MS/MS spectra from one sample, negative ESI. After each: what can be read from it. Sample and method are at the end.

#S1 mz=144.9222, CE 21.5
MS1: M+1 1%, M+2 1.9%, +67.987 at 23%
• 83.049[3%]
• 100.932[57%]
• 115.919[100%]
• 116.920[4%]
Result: Likely inorganic or metal-containing ion. Confidence 0.80. RT 20.0 min.

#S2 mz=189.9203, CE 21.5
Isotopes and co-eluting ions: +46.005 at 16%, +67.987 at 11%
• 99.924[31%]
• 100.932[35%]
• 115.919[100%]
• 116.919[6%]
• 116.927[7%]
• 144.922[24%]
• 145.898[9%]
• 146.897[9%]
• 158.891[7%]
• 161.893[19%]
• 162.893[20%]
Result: Likely inorganic or metal-containing ion. Confidence 0.80. RT 20.0 min.

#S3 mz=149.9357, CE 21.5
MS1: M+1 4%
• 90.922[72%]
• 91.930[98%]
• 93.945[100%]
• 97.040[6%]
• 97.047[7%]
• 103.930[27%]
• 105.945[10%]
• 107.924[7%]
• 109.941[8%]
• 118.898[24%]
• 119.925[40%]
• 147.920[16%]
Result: Likely inorganic or metal-containing ion. Confidence 0.80. RT 20.0 min.

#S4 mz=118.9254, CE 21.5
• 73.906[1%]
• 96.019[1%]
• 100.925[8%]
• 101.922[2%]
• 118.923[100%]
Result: Likely inorganic or metal-containing ion. Confidence 0.65. RT 20.0 min.

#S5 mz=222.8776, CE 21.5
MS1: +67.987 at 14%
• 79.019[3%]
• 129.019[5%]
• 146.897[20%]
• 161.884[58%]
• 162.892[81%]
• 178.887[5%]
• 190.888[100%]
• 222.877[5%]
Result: Likely inorganic or metal-containing ion. Confidence 0.80. RT 20.0 min.

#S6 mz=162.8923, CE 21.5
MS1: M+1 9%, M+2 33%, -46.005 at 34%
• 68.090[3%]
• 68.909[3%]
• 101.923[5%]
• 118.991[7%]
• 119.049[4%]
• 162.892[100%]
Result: Likely inorganic or metal-containing ion. A better scan would help confirm this. Confidence 0.78. RT 20.0 min.

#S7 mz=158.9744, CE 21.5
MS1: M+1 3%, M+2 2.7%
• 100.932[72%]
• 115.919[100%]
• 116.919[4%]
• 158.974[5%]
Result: Likely inorganic or metal-containing ion. Confidence 0.80. RT 20.0 min.

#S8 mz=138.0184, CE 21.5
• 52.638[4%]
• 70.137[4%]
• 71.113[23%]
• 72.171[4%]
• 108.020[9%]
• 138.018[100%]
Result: Likely inorganic or metal-containing ion. A better scan would help confirm this. Confidence 0.78. RT 20.0 min.

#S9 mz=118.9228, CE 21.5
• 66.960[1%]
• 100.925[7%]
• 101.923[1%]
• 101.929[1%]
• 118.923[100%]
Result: Likely inorganic or metal-containing ion. Confidence 0.65. RT 20.0 min.

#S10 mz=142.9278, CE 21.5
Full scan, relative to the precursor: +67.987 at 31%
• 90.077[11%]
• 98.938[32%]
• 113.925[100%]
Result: Likely inorganic or metal-containing ion. A better scan would help confirm this. Confidence 0.78. RT 20.0 min.

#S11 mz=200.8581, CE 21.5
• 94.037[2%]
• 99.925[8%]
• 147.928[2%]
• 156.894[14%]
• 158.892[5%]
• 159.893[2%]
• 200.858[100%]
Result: Likely inorganic or metal-containing ion. Confidence 0.80. RT 20.0 min.

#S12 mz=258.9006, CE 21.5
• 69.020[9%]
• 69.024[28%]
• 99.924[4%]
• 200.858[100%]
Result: Likely inorganic or metal-containing ion. A better scan would help confirm this. Confidence 0.78. RT 20.1 min.

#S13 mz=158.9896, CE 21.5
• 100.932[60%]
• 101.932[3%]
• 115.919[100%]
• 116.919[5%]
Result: Likely inorganic or metal-containing ion. Confidence 0.80. The spectrum may be mixed. RT 20.1 min.

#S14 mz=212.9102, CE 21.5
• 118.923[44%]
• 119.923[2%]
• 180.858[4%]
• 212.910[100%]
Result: Likely inorganic or metal-containing ion. Confidence 0.80. RT 20.1 min.

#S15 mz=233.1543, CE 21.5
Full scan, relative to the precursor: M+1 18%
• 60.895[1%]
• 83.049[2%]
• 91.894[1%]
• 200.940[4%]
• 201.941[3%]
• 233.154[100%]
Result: Likely inorganic or metal-containing ion. A better scan would help confirm this. Confidence 0.78. RT 20.1 min.

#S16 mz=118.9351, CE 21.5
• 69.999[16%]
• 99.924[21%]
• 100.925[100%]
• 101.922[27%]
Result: Likely inorganic or metal-containing ion. A better scan would help confirm this. Confidence 0.78. The spectrum may be mixed. RT 20.1 min.

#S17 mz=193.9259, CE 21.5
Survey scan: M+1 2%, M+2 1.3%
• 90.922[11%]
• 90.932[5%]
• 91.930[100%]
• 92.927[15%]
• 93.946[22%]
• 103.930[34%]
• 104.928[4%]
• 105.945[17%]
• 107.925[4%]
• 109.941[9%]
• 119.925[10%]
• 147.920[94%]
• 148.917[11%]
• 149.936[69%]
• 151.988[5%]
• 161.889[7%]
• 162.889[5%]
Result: Likely inorganic or metal-containing ion. Confidence 0.80. RT 20.1 min.

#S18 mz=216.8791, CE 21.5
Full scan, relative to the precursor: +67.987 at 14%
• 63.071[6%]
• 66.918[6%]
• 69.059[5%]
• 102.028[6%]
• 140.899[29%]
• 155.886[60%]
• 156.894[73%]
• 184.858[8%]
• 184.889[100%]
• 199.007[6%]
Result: Likely inorganic or metal-containing ion. Confidence 0.80. RT 20.1 min.

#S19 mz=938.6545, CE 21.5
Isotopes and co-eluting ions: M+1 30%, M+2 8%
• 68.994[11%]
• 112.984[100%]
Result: Best ion formula, uncertain: C50H93NNaO13-. This ion alone may not settle the call. RT 20.1 min.

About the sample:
Organism: Solanum lycopersicum
MS platform: Thermo Q Exactive Plus Orbitrap
Study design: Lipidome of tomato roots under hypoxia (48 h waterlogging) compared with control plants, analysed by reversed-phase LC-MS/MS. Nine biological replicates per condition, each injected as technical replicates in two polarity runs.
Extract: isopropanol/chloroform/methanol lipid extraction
Strain: Moneymaker
Material: roots
Treatment: control (no waterlogging)
Method: C30 reversed phase, negative mode
Title: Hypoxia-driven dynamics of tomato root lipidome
